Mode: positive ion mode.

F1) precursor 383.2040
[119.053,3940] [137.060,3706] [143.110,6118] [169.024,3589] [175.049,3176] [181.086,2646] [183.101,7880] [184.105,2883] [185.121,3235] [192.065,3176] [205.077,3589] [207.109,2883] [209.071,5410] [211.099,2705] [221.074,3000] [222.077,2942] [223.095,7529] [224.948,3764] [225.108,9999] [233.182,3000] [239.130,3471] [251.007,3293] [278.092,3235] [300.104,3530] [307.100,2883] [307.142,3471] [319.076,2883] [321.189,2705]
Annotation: Fragments with one fitting formula: 169.024 C6H5N2O4+. No confident formula. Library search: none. Eluted at 1.2 min.

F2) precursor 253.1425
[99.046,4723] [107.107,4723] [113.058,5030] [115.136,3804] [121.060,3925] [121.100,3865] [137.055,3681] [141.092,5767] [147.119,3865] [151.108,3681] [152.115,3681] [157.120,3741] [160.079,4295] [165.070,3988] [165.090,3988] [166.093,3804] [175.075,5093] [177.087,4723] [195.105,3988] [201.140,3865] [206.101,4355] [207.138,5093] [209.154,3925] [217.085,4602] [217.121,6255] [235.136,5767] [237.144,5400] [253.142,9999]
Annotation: Precursor loses 2 H2O to 217.121, C5H8O4 to 121.100. Tentative composition C14H21O4+. Possibly formed in the source. Much of the strong signal is not assigned to this ion. Eluted at 3.0 min.

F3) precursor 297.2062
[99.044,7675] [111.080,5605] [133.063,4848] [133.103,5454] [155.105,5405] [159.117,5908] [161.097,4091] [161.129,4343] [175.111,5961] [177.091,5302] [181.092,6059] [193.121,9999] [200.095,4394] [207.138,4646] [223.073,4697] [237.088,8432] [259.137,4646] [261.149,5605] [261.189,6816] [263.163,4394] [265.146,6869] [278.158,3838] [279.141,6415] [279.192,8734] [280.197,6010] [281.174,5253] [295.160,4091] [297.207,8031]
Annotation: Tentative composition C17H29O4+. Much of the strong signal is not assigned to this ion. Eluted at 3.4 min.

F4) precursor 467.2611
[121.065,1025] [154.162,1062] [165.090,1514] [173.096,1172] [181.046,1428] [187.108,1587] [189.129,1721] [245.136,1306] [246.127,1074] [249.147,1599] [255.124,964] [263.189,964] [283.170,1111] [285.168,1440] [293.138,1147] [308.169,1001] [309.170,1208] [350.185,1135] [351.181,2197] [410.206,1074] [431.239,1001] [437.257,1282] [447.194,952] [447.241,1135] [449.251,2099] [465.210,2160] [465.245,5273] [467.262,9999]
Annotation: Precursor loses H2O to 449.251, 2 H2O to 431.239. Fragments with one fitting formula: 121.065 C8H9O+. No confident formula. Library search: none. Eluted at 3.7 min.

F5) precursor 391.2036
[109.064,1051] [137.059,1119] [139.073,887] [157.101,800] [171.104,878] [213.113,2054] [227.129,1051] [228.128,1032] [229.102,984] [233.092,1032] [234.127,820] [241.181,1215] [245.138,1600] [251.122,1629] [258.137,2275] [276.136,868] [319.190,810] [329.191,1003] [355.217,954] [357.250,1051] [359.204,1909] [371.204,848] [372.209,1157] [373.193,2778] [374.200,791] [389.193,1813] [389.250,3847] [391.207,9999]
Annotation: Precursor loses H2O to 373.193. Fragments with one fitting formula: 157.101 C12H13+. No confident formula. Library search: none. Eluted at 3.7 min.

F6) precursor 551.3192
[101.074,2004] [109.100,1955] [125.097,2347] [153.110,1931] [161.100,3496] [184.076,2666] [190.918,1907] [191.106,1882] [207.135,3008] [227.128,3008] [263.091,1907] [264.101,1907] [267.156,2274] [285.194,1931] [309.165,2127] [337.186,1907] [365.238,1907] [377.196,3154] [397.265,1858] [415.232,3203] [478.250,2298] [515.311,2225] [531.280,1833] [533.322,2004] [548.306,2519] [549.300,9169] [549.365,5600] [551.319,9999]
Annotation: Fragments with one fitting formula: 125.097 C8H13O+. No confident formula. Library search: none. Eluted at 4.6 min.

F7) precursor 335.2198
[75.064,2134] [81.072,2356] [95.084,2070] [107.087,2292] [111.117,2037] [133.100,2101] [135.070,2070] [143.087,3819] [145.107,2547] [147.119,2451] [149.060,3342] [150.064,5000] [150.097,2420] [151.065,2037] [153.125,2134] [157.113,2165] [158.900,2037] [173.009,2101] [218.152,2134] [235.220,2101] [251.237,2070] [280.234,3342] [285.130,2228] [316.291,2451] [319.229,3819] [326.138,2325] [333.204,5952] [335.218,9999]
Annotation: Tentative composition C18H32NaO4+. Much of the strong signal is not assigned to this ion. Eluted at 4.9 min.

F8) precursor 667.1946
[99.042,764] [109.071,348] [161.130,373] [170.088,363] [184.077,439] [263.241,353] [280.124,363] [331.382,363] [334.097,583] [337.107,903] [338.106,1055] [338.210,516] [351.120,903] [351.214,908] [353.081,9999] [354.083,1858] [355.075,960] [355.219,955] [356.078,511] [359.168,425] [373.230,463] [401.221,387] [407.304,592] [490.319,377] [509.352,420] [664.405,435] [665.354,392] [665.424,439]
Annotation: Formula candidates: C24H35N4O18+, score 0.13. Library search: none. Eluted at 5.5 min.

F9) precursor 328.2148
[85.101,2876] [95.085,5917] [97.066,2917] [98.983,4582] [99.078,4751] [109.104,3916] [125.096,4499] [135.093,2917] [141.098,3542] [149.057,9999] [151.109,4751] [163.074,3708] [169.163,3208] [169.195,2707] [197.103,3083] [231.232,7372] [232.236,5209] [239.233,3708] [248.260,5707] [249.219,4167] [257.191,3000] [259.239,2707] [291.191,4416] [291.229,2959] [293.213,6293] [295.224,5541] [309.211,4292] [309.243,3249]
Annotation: Fragments with one fitting formula: 169.195 C12H25+, 97.066 C6H9O+, 95.085 C7H11+, 85.101 C6H13+. No confident formula. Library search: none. Eluted at 5.9 min.

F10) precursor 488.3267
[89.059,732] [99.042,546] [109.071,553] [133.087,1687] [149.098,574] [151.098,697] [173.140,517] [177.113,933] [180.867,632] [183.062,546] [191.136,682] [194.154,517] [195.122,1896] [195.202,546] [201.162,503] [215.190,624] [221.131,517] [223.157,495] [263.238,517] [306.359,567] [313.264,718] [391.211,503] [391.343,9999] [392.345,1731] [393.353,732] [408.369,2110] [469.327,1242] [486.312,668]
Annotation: Precursor loses SO3 to 408.369. Fragments with one fitting formula: 133.087 C6H13O3+, 89.059 C4H9O2+. Often a marker: 133.087 (polyethylene glycol unit); isomers are possible. No confident formula. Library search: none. Eluted at 7.1 min.

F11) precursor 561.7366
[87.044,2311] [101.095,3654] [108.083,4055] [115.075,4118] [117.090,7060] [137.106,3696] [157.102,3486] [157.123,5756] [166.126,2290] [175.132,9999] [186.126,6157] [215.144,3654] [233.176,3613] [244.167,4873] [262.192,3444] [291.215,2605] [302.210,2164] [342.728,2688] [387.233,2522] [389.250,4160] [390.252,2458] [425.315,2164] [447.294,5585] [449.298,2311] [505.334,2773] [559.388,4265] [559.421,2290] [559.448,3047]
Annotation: Fragments with one fitting formula: 157.123 C9H17O2+, 157.102 C12H13+, 87.044 C4H7O2+. No confident formula. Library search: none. Eluted at 9.1 min.

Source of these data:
Species: Homo sapiens
Acquired on: maXis
Preparation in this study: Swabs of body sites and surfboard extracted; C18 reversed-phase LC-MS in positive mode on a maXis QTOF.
Study design: Skin and surface swab metabolomics of surfers sampled, covering body sites and the surfboard. The design compares body site and surfboard across volunteers.
Method: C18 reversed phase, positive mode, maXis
Material: skin swab: Hand
Project: Surferbiome Ireland
Tags: surfer, american gut
